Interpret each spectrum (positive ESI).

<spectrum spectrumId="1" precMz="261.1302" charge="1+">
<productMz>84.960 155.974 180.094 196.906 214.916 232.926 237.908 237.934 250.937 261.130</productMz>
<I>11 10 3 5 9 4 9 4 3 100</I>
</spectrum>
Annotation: Tentative composition C10H22NaO6+. This ion alone may not settle the call. It comes off at 505 s.

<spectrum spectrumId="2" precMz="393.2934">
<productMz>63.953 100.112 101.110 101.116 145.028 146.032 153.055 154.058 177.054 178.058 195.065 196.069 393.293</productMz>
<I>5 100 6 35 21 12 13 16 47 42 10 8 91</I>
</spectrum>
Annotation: C22H38N3O3+; most likely C22H37N3O3 as [M+H]+. No structure assigned. The selected precursor is its M+1 isotope peak. Estimated probability 0.89. It comes off at 49 s.

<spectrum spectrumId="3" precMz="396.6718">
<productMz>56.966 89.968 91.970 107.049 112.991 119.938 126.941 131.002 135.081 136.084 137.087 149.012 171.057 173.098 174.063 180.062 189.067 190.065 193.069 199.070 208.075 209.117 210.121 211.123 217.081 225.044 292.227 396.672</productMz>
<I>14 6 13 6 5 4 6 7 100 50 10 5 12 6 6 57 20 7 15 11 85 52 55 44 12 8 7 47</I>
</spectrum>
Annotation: Low-mass fragments fit 135.081 C9H11O+, 107.049 C7H7O+. It comes off at 142 s.

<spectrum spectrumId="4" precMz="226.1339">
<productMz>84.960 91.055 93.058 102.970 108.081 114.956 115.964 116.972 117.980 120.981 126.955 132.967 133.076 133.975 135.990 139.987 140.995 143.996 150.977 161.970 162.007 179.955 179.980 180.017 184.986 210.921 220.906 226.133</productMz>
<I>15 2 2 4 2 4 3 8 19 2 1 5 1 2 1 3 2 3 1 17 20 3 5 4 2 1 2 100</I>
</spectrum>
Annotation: Low-mass fragments fit 133.076 C8H9N2+, 108.081 C7H10N+, 91.055 C7H7+. It comes off at 176 s.

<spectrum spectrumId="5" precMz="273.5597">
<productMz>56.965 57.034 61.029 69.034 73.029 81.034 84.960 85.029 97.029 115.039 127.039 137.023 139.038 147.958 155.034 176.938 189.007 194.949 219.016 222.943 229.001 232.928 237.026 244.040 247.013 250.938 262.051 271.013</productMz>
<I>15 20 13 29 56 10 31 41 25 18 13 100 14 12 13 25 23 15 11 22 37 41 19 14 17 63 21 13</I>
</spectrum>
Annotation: Low-mass fragments fit 73.029 C3H5O2+, 69.034 C4H5O+, 61.029 C2H5O2+, 57.034 C3H5O+. It comes off at 37 s.

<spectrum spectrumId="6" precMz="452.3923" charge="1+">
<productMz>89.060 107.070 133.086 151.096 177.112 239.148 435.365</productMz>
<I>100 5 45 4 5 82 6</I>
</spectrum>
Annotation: Likely CCCCCCCCCCCCCCOCCOCCOCCOCCOCCO or a close isomer (C24H50O6, [M+NH4]+). Class: Organooxygen compounds. Estimated probability 0.75. It comes off at 500 s.
Fragment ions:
m/z 107.070 C4H11O3+
m/z 151.096 C6H15O4+
m/z 239.148 C10H23O6+
Ranked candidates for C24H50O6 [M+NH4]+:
CCCCCCCCCCCCCCOCCOCCOCCOCCOCCO 75%
not listed 25%

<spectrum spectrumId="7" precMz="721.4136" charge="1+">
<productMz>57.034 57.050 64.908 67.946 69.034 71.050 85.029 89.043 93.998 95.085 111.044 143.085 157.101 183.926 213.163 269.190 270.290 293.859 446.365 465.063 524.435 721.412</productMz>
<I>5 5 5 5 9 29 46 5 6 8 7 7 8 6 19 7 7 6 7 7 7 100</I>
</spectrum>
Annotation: Tentative composition C39H61O12+. Estimated probability 0.56. It comes off at 148 s.
Fragment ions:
m/z 57.034 C3H5O+
m/z 69.034 C4H5O+
m/z 71.050 C4H7O+
m/z 85.029 C4H5O2+
m/z 95.085 C7H11+
m/z 111.044 C6H7O2+
m/z 143.085 C11H11+
m/z 157.101 C12H13+
m/z 213.163 C16H21+
m/z 269.190 C19H25O+
m/z 721.412 C39H61O12+ precursor

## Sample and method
Mass spectrometer: Orbitrap
This injection: run type: pooled QC
Keywords: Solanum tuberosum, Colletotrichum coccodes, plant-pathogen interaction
